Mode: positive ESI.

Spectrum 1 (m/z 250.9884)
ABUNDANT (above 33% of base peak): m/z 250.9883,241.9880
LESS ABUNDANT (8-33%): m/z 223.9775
Likely inorganic or metal-containing ion. Estimated probability 0.80. Elutes at 89.6 min.

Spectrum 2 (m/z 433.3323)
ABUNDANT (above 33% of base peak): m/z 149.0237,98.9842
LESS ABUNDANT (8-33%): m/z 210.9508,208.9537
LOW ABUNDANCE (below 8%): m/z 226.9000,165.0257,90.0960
Tentative composition C27H45O4+. Some main peaks are unassigned, so the spectrum may be mixed. Elutes at 86.8 min.

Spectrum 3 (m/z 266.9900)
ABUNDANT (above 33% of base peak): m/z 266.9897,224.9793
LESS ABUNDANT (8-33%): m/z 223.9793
Likely inorganic or metal-containing ion. Estimated probability 0.80. Elutes at 89.5 min.

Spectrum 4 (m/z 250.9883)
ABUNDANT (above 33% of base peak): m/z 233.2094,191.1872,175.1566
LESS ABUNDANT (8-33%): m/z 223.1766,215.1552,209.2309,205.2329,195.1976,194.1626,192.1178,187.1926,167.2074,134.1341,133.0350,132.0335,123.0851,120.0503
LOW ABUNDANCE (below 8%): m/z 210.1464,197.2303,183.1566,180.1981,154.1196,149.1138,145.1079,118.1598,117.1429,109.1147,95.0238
Likely inorganic or metal-containing ion. This scan alone may not settle the call. Estimated probability 0.78. Elutes at 86.5 min.

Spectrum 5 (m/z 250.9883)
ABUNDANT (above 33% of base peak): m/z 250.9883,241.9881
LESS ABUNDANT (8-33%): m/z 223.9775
Likely inorganic or metal-containing ion. This scan alone may not settle the call. Estimated probability 0.78. Elutes at 87.5 min.

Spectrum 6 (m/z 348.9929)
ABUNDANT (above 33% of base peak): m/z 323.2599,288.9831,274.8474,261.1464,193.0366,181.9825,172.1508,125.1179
Tentative composition C8H10KN2O11+. This scan alone may not settle the call. Elutes at 88.7 min.

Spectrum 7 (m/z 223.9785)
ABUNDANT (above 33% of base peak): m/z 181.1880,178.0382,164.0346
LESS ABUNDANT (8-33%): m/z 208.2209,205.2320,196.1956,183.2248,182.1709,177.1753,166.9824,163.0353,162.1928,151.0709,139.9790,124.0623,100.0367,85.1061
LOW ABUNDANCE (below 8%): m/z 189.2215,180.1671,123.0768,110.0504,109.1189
Likely inorganic or metal-containing ion. This scan alone may not settle the call. Estimated probability 0.78. Elutes at 87.7 min.

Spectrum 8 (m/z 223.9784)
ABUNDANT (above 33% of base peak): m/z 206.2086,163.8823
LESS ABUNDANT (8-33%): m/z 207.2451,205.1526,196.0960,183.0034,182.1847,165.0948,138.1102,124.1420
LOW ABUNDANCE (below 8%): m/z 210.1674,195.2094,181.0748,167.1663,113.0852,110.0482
Likely inorganic or metal-containing ion. This scan alone may not settle the call. Estimated probability 0.78. Elutes at 86.7 min.

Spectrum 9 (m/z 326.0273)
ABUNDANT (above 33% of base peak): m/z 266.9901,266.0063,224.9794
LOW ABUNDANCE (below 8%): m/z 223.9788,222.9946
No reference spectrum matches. Tentative formulas, best first: C12H12N3O4S2+ (score 0.58, explains 93%). Top candidate: [M+H]+ of C12H11N3O4S2. If C12H12N3O4S2+: peaks explained: 266.9901 C10H7N2O3S2+, 266.0063 C10H8N3O2S2+, 224.9794 C8H5N2O2S2+, 223.9788 C4H6N3O4S2+. Losses from the precursor: C2H4O2 to 266.0063. Elutes at 87.0 min.

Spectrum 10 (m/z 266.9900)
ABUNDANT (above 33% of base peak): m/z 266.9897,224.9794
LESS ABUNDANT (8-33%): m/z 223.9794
Likely inorganic or metal-containing ion. Estimated probability 0.80. Elutes at 87.4 min.

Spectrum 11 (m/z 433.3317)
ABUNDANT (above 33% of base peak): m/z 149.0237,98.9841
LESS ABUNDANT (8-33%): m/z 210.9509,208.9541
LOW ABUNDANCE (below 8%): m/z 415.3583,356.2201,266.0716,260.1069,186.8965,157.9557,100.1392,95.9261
Tentative composition C27H45O4+. This scan alone may not settle the call. Some main peaks are unassigned, so the spectrum may be mixed. Elutes at 87.8 min.

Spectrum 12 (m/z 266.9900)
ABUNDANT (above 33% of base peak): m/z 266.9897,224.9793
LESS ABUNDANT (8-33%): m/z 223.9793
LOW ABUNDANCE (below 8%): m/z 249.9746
Likely inorganic or metal-containing ion. Estimated probability 0.80. Elutes at 86.4 min.

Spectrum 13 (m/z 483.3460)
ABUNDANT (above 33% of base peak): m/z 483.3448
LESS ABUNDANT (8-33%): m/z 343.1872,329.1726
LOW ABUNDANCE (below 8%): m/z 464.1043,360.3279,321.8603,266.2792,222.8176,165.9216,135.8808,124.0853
Tentative composition C29H48NaO4+. Another ion of the same compound would help confirm this. Elutes at 86.2 min.

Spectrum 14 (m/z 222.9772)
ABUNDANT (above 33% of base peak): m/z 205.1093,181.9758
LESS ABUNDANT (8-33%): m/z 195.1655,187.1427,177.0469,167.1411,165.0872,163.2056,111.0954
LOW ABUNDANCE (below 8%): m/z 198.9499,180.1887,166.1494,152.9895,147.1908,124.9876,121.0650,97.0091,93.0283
Likely inorganic or metal-containing ion. This scan alone may not settle the call. Estimated probability 0.78. Elutes at 88.4 min.

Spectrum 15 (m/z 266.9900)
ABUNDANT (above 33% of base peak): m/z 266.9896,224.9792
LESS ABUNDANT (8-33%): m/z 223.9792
Likely inorganic or metal-containing ion. Estimated probability 0.80. Elutes at 88.5 min.

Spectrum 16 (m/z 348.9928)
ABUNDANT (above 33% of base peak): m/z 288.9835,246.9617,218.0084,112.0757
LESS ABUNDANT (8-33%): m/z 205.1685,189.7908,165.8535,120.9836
Likely inorganic or metal-containing ion. Estimated probability 0.65. Elutes at 87.6 min.

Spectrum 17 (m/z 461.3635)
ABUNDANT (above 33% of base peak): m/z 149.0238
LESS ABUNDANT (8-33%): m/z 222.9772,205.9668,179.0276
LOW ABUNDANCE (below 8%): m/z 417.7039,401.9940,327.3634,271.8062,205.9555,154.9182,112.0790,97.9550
Ion C29H49O4+, likely [M+H]+ of C29H48O4; structure open. Class: Benzene and substituted derivatives. Estimated probability 0.82. Elutes at 86.9 min.
Possible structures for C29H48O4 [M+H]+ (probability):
1-O-decyl 2-O-undecyl benzene-1,2-dicarboxylate, CCCCCCCCCCCOC(=O)c1ccccc1C(=O)OCCCCCCCCCC, p=0.15
2-henicosoxycarbonylbenzoic acid, CCCCCCCCCCCCCCCCCCCCCOC(=O)c1ccccc1C(=O)O, p=0.05
1-O-octyl 2-O-tridecyl benzene-1,2-dicarboxylate, CCCCCCCCCCCCCOC(=O)c1ccccc1C(=O)OCCCCCCCC, p=0.04
other, p=0.76
Assigned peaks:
149.0238 C8H5O3+

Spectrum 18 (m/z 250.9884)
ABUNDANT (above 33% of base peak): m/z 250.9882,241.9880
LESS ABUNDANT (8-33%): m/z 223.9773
Likely inorganic or metal-containing ion. Estimated probability 0.80. Elutes at 88.6 min.

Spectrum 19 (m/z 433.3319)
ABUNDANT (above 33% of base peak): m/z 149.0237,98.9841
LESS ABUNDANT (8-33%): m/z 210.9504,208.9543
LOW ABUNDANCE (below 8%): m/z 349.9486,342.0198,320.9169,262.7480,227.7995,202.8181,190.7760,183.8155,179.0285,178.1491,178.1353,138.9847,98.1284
Tentative composition C27H45O4+. Some main peaks are unassigned, so the spectrum may be mixed. Elutes at 88.8 min.

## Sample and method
Sample origin: Homo sapiens
Acquired on: LTQ Orbitrap Velos
Preparation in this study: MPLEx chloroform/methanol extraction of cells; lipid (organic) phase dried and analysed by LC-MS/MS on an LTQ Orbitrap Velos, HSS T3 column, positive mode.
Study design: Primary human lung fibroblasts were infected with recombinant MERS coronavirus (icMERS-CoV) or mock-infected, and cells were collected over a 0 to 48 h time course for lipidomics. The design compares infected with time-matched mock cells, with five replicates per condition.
This injection: treatment: icMERS-CoV infection; material: primary lung fibroblasts; method: lipidomics LC-MS/MS, positive mode, HSS T3, LTQ Orbitrap Velos; time: 12 h
Study: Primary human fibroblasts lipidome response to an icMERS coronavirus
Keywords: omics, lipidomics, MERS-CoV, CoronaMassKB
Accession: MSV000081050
